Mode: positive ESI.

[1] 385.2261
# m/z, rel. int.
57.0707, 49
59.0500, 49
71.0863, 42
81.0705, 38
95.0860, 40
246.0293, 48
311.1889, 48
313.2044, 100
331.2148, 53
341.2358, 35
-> Fragments with one fitting formula: 95.0860 C7H11+, 81.0705 C6H9+, 71.0863 C5H11+, 59.0500 C3H7O+, 57.0707 C4H9+. No confident formula. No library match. Eluted at 1311 s.

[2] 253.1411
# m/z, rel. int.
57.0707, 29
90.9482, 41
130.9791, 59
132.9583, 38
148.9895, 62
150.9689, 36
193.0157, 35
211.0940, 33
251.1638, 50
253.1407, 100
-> Fragments with one fitting formula: 57.0707 C4H9+. No confident formula. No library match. Eluted at 1312 s.

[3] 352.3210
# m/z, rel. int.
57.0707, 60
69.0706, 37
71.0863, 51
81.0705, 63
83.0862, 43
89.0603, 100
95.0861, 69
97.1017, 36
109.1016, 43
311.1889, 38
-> Fragments with one fitting formula: 109.1016 C8H13+, 97.1017 C7H13+, 95.0861 C7H11+, 89.0603 C4H9O2+, 83.0862 C6H11+, 81.0705 C6H9+, 71.0863 C5H11+, 69.0706 C5H9+, 57.0707 C4H9+. Possible markers: 89.0603 (polyethylene glycol unit). No confident formula. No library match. Eluted at 1312 s.

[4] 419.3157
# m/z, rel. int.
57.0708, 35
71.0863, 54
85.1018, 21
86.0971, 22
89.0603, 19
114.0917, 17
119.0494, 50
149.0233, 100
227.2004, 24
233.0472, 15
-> Fragments with one fitting formula: 114.0917 C6H12NO+, 89.0603 C4H9O2+, 86.0971 C5H12N+, 85.1018 C6H13+, 71.0863 C5H11+. Possible markers: 89.0603 (polyethylene glycol unit), 86.0971 (leucine or isoleucine immonium). No confident formula. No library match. Eluted at 1313 s.

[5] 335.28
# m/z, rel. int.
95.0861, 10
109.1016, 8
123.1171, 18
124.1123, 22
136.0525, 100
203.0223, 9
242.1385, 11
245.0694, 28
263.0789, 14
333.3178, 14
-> Fragments with one fitting formula: 124.1123 C8H14N+, 123.1171 C9H15+, 109.1016 C8H13+, 95.0861 C7H11+. No confident formula. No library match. Eluted at 1313 s.

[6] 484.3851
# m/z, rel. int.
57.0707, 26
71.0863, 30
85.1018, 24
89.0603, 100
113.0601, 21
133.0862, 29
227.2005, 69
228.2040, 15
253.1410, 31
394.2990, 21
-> Fragments with one fitting formula: 133.0862 C6H13O3+, 113.0601 C6H9O2+, 89.0603 C4H9O2+, 85.1018 C6H13+, 71.0863 C5H11+. Possible markers: 133.0862 (polyethylene glycol unit), 89.0603 (polyethylene glycol unit). No confident formula. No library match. Eluted at 1313 s.

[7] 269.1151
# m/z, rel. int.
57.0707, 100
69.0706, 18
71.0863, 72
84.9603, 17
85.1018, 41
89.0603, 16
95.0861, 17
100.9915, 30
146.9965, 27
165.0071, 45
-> Fragments with one fitting formula: 95.0861 C7H11+, 89.0603 C4H9O2+, 85.1018 C6H13+, 71.0863 C5H11+, 69.0706 C5H9+. Possible markers: 89.0603 (polyethylene glycol unit). No confident formula. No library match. Eluted at 1313 s.

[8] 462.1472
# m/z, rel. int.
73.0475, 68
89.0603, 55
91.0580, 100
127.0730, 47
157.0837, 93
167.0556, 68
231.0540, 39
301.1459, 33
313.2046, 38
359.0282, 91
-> Likely siloxane background ion. A better scan would help confirm this. (p = 0.93). Eluted at 1314 s.

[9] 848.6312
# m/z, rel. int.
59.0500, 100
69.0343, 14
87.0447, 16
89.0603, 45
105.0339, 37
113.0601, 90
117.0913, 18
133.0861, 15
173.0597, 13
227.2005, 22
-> Fragments with one fitting formula: 117.0913 C6H13O2+, 113.0601 C6H9O2+, 89.0603 C4H9O2+, 87.0447 C4H7O2+, 69.0343 C4H5O+, 59.0500 C3H7O+. Possible markers: 89.0603 (polyethylene glycol unit). No confident formula. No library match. Eluted at 1314 s.

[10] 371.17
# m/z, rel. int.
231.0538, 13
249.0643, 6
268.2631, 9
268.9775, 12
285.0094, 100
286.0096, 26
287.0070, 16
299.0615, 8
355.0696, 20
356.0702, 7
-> Likely siloxane background ion. (p = 0.95). Eluted at 1314 s.

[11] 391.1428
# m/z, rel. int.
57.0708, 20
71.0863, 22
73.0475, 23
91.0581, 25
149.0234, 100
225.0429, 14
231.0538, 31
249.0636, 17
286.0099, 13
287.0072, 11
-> Fragments with one fitting formula: 71.0863 C5H11+. No confident formula. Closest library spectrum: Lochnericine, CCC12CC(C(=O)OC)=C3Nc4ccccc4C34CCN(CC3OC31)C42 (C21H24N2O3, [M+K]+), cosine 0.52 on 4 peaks; too weak to name it. Eluted at 1315 s.

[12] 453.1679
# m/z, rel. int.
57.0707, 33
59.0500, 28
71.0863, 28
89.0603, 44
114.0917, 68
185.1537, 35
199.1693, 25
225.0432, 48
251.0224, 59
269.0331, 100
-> Fragments with one fitting formula: 114.0917 C6H12NO+, 89.0603 C4H9O2+, 71.0863 C5H11+, 59.0500 C3H7O+, 57.0707 C4H9+. Possible markers: 89.0603 (polyethylene glycol unit). No confident formula. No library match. Eluted at 1315 s.

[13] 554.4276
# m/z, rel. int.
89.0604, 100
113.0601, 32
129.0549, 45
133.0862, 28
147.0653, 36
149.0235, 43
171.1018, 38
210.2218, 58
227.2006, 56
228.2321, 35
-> Fragments with one fitting formula: 133.0862 C6H13O3+, 129.0549 C6H9O3+, 113.0601 C6H9O2+, 89.0604 C4H9O2+. Possible markers: 133.0862 (polyethylene glycol unit), 89.0604 (polyethylene glycol unit). No confident formula. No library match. Eluted at 1316 s.

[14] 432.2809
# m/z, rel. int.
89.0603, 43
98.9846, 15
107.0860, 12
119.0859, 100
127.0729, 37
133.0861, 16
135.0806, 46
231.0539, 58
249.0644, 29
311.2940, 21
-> Fragments with one fitting formula: 133.0861 C6H13O3+, 119.0859 C9H11+, 107.0860 C8H11+, 89.0603 C4H9O2+. Possible markers: 133.0861 (polyethylene glycol unit), 89.0603 (polyethylene glycol unit). No confident formula. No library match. Eluted at 1316 s.

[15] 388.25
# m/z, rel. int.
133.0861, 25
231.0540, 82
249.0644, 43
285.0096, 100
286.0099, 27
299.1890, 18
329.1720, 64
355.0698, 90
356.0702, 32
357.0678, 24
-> Fragments with one fitting formula: 133.0861 C6H13O3+. Possible markers: 133.0861 (polyethylene glycol unit). No confident formula. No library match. Eluted at 1316 s.

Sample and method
Source: Theonella swinhoei
MS platform: Q Exactive
Preparation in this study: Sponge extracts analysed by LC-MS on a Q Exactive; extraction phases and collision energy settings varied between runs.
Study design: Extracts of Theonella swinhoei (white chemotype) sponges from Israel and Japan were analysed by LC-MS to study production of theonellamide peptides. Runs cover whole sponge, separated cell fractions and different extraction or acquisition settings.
Project: Theonella swinhoei (white chemotype)
